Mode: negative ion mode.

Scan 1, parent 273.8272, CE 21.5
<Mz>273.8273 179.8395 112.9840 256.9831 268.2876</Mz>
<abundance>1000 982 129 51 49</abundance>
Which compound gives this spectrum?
Likely inorganic or metal-containing ion. Observed at 32.8 min.

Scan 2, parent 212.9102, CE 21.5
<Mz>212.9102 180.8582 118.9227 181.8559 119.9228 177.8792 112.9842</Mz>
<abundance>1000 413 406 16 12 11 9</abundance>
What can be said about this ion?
Likely inorganic or metal-containing ion. Observed at 32.8 min.

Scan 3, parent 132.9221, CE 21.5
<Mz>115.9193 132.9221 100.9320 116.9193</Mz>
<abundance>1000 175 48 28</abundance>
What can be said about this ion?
Likely inorganic or metal-containing ion. A better scan would help confirm this. Observed at 32.8 min.

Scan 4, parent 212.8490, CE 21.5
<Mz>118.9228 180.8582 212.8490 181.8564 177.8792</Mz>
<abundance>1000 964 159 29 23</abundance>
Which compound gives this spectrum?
Likely inorganic or metal-containing ion. The spectrum may be mixed. Observed at 32.8 min.

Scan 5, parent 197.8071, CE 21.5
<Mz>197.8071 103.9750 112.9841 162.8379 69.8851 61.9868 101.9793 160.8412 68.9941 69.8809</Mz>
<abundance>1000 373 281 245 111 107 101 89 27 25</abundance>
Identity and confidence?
Likely inorganic or metal-containing ion. Observed at 32.8 min.

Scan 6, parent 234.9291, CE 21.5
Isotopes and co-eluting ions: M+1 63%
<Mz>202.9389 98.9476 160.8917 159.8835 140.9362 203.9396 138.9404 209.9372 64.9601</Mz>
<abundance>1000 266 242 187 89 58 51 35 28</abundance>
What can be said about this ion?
Likely inorganic or metal-containing ion. Observed at 32.8 min.

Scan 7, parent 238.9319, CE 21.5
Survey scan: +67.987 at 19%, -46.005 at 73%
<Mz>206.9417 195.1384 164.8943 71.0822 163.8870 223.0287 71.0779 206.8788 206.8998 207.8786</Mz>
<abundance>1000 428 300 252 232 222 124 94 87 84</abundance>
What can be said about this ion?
Likely inorganic or metal-containing ion. Observed at 32.8 min.

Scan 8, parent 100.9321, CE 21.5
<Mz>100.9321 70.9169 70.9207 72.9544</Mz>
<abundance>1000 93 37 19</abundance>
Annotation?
Likely inorganic or metal-containing ion. A better scan would help confirm this. Observed at 32.8 min.

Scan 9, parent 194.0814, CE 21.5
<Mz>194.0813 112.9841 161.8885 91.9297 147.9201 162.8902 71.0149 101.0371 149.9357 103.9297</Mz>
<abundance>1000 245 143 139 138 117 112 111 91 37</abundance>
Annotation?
Likely inorganic or metal-containing ion. A better scan would help confirm this. The spectrum may be mixed. Observed at 32.8 min.

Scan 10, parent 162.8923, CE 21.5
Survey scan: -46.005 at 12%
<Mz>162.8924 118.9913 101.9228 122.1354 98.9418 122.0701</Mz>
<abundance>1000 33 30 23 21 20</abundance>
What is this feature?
Likely inorganic or metal-containing ion. A better scan would help confirm this. Observed at 32.8 min.

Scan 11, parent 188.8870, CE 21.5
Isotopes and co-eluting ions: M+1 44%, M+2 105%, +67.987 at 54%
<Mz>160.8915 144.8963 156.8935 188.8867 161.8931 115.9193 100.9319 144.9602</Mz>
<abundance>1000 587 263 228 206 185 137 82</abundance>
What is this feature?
Likely inorganic or metal-containing ion. Observed at 32.8 min.

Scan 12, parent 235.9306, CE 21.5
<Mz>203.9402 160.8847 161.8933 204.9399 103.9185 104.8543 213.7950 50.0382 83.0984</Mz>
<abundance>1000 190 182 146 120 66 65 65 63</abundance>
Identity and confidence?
Likely inorganic or metal-containing ion. Observed at 32.8 min.

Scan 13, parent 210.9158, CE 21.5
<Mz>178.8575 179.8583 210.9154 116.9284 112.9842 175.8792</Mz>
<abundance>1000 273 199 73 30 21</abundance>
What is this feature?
Likely inorganic or metal-containing ion. The spectrum may be mixed. Observed at 32.8 min.

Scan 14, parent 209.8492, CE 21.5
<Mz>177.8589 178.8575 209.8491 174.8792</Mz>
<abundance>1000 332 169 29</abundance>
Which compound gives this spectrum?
Likely inorganic or metal-containing ion. A better scan would help confirm this. Observed at 32.8 min.

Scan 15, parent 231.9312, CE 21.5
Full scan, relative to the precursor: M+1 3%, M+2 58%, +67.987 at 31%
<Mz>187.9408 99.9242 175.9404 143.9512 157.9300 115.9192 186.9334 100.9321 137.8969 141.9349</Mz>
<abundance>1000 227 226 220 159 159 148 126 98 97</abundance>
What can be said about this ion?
Likely inorganic or metal-containing ion. Observed at 32.8 min.

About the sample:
Sample origin: Solanum lycopersicum
Instrument: Thermo Q Exactive Plus Orbitrap
Study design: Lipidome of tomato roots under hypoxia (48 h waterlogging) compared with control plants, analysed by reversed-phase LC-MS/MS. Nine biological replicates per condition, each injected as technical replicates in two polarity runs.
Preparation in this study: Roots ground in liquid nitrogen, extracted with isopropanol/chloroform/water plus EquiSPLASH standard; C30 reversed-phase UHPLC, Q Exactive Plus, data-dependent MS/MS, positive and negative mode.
Method: C30 reversed phase, negative mode
Treatment: control (no waterlogging)
Material: roots
Strain: Moneymaker
Extract: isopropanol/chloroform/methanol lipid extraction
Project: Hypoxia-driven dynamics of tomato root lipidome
